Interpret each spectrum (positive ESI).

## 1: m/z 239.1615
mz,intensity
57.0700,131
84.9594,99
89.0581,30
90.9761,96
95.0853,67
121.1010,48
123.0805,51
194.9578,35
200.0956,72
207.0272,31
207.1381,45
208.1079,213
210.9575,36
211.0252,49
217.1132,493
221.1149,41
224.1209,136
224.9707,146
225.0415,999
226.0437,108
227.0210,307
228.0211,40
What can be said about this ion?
Likely magnesium adduct ion: MgC14H24Na+.

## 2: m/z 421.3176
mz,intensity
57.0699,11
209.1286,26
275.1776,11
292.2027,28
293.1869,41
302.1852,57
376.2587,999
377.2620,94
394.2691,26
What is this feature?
Formula candidates: C23H41N4O3+ 0.24. Mass differences fit C2H7N to 376.2587.

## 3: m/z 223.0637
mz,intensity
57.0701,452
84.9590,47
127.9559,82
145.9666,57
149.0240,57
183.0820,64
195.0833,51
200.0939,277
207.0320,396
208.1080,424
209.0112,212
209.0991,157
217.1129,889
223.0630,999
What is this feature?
Reads as metal adduct ion.

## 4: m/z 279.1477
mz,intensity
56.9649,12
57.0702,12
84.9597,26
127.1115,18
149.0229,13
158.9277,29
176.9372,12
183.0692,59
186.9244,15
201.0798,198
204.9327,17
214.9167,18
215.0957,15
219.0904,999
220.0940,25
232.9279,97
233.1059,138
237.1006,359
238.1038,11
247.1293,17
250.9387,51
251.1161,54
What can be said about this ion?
Mass differences fit C3H6 to 237.1006, C2H6O to 233.1059.

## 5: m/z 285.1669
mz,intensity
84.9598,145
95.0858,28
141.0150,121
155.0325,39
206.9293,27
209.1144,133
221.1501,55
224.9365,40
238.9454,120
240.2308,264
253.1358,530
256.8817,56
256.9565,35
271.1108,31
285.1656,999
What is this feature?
Mass differences fit CH2O2 + H2O to 221.1501. Low-mass fragments fit 95.0858 C7H11+.

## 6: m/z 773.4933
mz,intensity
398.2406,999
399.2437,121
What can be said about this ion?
[2M+Na]+ of C21H33N3O3, probably CC(C)(C)C(=O)Nc1cc(NC(=O)C(C)(C)C)cc(NC(=O)C(C)(C)C)c1. Class: Benzene and substituted derivatives. This ion alone may not settle the call.

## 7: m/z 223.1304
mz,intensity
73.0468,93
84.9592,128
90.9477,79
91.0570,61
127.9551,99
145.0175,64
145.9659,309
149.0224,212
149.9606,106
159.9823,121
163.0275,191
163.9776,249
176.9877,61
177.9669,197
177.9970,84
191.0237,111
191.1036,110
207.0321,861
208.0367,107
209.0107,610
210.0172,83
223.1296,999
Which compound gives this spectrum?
Tentative composition C11H20NaO3+. This spectrum alone may not be enough to confirm it.

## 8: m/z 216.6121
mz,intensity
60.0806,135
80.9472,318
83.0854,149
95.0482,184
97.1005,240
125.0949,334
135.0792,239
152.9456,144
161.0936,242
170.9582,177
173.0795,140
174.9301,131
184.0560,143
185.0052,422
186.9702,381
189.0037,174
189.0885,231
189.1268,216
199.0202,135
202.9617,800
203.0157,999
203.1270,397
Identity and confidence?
No annotation.

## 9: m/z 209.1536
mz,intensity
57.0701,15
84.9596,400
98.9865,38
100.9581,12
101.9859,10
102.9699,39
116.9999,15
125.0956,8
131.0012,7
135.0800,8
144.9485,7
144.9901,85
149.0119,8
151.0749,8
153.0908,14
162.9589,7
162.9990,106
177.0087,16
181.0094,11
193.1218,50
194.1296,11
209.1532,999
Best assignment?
Tentative composition C13H21O2+. This spectrum alone may not be enough to confirm it.

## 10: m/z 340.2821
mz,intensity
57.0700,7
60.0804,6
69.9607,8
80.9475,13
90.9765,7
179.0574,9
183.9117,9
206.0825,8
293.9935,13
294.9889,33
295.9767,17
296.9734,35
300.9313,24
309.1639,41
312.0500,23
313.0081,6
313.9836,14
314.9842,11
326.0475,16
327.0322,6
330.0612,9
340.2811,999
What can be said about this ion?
Low-mass fragments fit 60.0804 C3H10N+, 57.0700 C4H9+.

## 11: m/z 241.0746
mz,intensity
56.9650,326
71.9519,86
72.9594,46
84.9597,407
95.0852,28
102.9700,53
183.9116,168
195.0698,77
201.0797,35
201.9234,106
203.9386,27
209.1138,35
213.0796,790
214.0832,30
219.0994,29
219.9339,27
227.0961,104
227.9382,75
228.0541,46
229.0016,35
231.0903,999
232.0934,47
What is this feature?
Likely calcium adduct ion: CaC10H17O4+.

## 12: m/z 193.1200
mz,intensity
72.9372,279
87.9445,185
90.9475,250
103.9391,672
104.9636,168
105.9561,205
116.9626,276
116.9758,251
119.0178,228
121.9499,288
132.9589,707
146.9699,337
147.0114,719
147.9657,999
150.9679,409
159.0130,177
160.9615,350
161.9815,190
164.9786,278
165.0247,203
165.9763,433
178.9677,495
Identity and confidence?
Reads as inorganic or metal-containing ion.

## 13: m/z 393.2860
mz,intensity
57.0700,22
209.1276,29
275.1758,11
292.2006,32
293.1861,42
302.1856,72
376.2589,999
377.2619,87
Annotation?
[M+NH4]+ of C21H33N3O3; best candidate, uncertain: CC(C)(C)C(=O)Nc1cc(NC(=O)C(C)(C)C)cc(NC(=O)C(C)(C)C)c1. Class: Benzene and substituted derivatives.
Chance of each structure for C21H33N3O3 [M+NH4]+: 67% CC(C)(C)C(=O)Nc1cc(NC(=O)C(C)(C)C)cc(NC(=O)C(C)(C)C)c1; 5% N-[3,5-bis(2-methylbutanoylamino)phenyl]-2-methylbutanamide, CCC(C)C(=O)Nc1cc(NC(=O)C(C)CC)cc(NC(=O)C(C)CC)c1; 28% other
Peak assignments: 293.1861: C16H25N2O3+; 376.2589: C21H34N3O3+

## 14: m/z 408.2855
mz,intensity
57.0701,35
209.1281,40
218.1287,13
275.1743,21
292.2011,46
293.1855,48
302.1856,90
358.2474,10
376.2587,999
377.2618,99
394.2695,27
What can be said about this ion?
Tentative composition C22H38N3O4+.
Peak assignments: 209.1281: C11H17N2O2+; 292.2011: C16H26N3O2+; 293.1855: C16H25N2O3+; 376.2587: C21H34N3O3+

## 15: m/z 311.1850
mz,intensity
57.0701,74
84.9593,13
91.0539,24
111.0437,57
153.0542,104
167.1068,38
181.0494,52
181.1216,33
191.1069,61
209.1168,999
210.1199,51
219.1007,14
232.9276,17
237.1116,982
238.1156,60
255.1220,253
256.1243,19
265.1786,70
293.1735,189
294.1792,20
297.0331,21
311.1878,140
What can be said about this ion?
Ion C17H27O5+, likely [M+H]+ of C17H26O5; structure open.
Peak assignments: 57.0701: C4H9+; 111.0437: C6H7O2+; 153.0542: C8H9O3+; 181.0494: C9H9O4+; 191.1069: C12H15O2+; 209.1168: C12H17O3+; 237.1116: C13H17O4+; 255.1220: C13H19O5+; 265.1786: C16H25O3+; 293.1735: C17H25O4+; 311.1878: C17H27O5+ (precursor)

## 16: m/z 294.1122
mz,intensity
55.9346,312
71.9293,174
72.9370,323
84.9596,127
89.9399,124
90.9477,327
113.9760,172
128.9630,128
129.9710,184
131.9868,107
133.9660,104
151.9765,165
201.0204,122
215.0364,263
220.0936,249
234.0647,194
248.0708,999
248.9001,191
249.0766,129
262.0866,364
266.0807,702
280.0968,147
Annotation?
Likely iron adduct ion: FeC11H26O5+.

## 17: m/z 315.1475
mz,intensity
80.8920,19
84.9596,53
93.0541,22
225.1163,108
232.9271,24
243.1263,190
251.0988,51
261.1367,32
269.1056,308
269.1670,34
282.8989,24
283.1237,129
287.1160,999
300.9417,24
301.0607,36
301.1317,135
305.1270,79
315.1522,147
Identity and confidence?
Mass differences fit C2H4 to 287.1160, C2H6O to 269.1056.

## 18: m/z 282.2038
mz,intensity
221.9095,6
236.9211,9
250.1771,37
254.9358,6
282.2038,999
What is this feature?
Tentative composition C14H29NNaO3+.
Peak assignments: 250.1771: C13H25NNaO2+; 282.2038: C14H29NNaO3+ (precursor)

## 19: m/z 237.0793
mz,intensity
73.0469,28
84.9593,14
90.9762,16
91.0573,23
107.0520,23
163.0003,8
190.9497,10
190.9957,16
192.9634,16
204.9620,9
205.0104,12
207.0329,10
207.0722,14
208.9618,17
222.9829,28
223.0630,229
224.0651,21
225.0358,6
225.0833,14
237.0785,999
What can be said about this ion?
Reads as siloxane background ion.

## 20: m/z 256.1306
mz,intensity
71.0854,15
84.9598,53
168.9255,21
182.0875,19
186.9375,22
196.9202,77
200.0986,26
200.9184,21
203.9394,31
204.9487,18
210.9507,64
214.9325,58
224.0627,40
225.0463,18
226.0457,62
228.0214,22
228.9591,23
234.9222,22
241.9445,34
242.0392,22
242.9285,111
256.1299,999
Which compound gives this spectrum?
Low-mass fragments fit 71.0854 C5H11+.

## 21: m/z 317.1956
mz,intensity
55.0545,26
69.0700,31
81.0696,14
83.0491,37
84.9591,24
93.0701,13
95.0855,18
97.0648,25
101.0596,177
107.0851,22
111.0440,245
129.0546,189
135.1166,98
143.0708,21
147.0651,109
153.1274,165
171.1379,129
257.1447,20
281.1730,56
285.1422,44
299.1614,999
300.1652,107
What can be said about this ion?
Ion C16H29O6+, likely [M+H]+ of C16H28O6; structure open.

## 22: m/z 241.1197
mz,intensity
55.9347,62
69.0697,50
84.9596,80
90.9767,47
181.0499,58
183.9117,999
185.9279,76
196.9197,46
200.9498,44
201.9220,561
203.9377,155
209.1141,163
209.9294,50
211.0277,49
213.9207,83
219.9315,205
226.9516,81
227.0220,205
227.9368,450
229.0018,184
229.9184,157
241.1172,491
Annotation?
Reads as inorganic or metal-containing ion.
